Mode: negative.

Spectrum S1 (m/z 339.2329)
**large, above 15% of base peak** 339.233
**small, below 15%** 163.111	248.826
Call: Likely 2,2`-Methylenebis(6-tert-butyl-p-cresol), Cc1cc(Cc2cc(C)cc(C(C)(C)C)c2O)c(O)c(C(C)(C)C)c1 (C23H32O2, [M-H]-). Observed at 22.3 min. Energy setting: 21.5.

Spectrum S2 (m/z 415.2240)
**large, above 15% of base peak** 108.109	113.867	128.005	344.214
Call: Best ion formula, uncertain: C23H31N2O5-. Much of the strong signal is not assigned to this ion. Observed at 22.3 min. Energy setting: 21.5.

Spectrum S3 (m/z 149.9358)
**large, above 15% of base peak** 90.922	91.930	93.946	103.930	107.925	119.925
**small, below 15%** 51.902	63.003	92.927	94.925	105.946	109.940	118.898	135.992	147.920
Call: Likely inorganic or metal-containing ion. Observed at 22.4 min. Energy setting: 21.5.

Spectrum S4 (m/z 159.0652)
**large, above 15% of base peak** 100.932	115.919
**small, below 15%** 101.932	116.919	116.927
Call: Likely inorganic or metal-containing ion. The spectrum may be mixed. Observed at 22.4 min. Energy setting: 21.5.

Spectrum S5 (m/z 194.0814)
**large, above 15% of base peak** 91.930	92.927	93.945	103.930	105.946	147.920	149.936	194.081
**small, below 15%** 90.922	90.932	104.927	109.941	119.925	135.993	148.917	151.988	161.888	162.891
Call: Likely inorganic or metal-containing ion. The spectrum may be mixed. Observed at 22.4 min. Energy setting: 21.5.

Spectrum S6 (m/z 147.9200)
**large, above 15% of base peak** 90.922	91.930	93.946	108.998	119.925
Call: Likely inorganic or metal-containing ion. Observed at 22.4 min. Energy setting: 21.5.

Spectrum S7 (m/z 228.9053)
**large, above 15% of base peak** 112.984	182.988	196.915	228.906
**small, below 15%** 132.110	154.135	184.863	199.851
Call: Likely inorganic or metal-containing ion. The spectrum may be mixed. Observed at 22.4 min. Energy setting: 21.5.

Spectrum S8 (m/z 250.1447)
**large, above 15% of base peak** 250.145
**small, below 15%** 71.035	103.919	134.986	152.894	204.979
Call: Likely inorganic or metal-containing ion. This scan alone may not settle the call. Observed at 22.4 min. Energy setting: 21.5.

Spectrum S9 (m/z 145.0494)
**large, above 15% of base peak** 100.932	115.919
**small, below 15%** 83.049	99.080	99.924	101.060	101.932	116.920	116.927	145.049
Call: Likely inorganic or metal-containing ion. The spectrum may be mixed. Observed at 22.4 min. Energy setting: 21.5.

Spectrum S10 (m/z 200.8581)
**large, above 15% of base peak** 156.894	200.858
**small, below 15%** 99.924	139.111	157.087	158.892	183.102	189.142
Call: Likely inorganic or metal-containing ion. The spectrum may be mixed. Observed at 22.5 min. Energy setting: 21.5.

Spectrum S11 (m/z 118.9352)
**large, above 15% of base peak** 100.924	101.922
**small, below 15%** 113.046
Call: Likely inorganic or metal-containing ion. This scan alone may not settle the call. The spectrum may be mixed. Observed at 22.5 min. Energy setting: 21.5.

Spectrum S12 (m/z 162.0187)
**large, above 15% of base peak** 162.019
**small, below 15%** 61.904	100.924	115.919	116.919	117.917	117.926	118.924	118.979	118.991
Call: Likely inorganic or metal-containing ion. The spectrum may be mixed. Observed at 22.5 min. Energy setting: 21.5.

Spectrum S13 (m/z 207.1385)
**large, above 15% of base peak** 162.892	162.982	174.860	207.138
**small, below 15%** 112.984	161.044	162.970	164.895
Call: The ion is C13H19O2-. May be an in-source fragment. The spectrum may be mixed. Observed at 22.5 min. Energy setting: 21.5.

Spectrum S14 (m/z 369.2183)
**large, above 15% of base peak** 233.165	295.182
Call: Best ion formula, uncertain: C22H29N2O3-. Observed at 22.5 min. Energy setting: 21.5.
Peak formulas, by exact mass: 233.165: C14H21N2O-; 295.182: C19H23N2O-

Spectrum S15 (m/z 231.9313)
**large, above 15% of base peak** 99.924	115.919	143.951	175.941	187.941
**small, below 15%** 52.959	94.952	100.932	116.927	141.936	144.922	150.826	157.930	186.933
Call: Likely inorganic or metal-containing ion. Observed at 22.5 min. Energy setting: 21.5.

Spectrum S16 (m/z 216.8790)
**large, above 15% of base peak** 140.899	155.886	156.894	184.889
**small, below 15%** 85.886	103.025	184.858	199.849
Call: Likely inorganic or metal-containing ion. Observed at 22.5 min. Energy setting: 21.5.

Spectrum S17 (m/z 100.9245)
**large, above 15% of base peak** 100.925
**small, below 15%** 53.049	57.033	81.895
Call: Likely inorganic or metal-containing ion. This scan alone may not settle the call. The spectrum may be mixed. Observed at 22.5 min. Energy setting: 21.5.

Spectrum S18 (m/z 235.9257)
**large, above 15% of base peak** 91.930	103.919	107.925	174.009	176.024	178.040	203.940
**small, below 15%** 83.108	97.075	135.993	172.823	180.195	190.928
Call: Likely inorganic or metal-containing ion. This scan alone may not settle the call. Observed at 22.5 min. Energy setting: 21.5.

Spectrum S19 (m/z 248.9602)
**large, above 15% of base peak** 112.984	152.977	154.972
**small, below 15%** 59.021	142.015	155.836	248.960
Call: Likely inorganic or metal-containing ion. Observed at 22.5 min. Energy setting: 21.5.

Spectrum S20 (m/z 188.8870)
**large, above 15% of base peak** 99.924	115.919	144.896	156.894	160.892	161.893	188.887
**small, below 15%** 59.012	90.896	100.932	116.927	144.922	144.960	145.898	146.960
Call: Likely inorganic or metal-containing ion. Observed at 22.5 min. Energy setting: 21.5.

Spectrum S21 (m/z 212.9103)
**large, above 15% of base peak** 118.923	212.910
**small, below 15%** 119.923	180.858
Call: Likely inorganic or metal-containing ion. Observed at 22.5 min. Energy setting: 21.5.

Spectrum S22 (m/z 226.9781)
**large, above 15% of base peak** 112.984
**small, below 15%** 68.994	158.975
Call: Likely inorganic or metal-containing ion. This scan alone may not settle the call. Observed at 22.5 min. Energy setting: 21.5.

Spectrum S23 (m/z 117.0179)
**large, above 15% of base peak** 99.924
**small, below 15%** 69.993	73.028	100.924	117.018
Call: Likely inorganic or metal-containing ion. This scan alone may not settle the call. The spectrum may be mixed. Observed at 22.5 min. Energy setting: 21.5.

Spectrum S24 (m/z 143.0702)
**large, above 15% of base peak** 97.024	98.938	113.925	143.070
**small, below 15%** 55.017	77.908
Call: Likely inorganic or metal-containing ion. This scan alone may not settle the call. The spectrum may be mixed. Observed at 22.5 min. Energy setting: 21.5.

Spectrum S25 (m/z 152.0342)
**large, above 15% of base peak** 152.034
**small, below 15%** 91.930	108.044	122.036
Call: Likely inorganic or metal-containing ion. This scan alone may not settle the call. Observed at 22.5 min. Energy setting: 21.5.

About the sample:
Organism or sample type: Solanum lycopersicum
Acquired on: Thermo Q Exactive Plus Orbitrap
Extract: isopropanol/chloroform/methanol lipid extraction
Method: C30 reversed phase, negative mode
Material: roots
Treatment: hypoxia (48 h waterlogging)
Strain: Moneymaker
Sample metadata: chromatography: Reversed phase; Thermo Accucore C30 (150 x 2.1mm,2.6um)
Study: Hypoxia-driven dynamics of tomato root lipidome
